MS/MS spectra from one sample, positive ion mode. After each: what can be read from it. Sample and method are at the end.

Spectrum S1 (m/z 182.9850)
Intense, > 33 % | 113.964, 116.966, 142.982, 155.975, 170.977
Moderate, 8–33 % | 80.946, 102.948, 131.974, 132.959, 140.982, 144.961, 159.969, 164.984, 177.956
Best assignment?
Reads as inorganic or metal-containing ion. Confidence 0.80. Retention time: 15.7 min.

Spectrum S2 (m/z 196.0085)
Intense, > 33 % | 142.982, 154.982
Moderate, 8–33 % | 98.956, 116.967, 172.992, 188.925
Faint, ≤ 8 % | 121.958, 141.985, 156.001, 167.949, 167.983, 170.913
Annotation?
Reads as inorganic or metal-containing ion. Confidence 0.80. Retention time: 15.7 min.

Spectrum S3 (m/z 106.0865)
Intense, > 33 % | 70.066 [C4H8N+ (2 H2O lost)], 88.076 [C4H10NO+ (H2O lost)], 106.086 [C4H12NO2+ (precursor)]
Moderate, 8–33 % | 64.928
Faint, ≤ 8 % | 96.015
Best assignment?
Likely Diethanolamine, OCCNCCO (C4H11NO2, [M+H]+). Confidence 0.87. Retention time: 15.8 min.
Ranked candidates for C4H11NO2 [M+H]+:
  Diethanolamine, OCCNCCO 0.87
  something else 0.13

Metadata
Species: Synechococcus elongatus
Instrument: Q Exactive HF
Preparation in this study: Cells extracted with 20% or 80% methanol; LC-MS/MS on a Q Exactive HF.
Sample metadata: genotype: wild type; extract: 20% methanol; strain: PCC 7942
Project: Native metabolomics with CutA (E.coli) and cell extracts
Tags: Native metabolomics, CutA
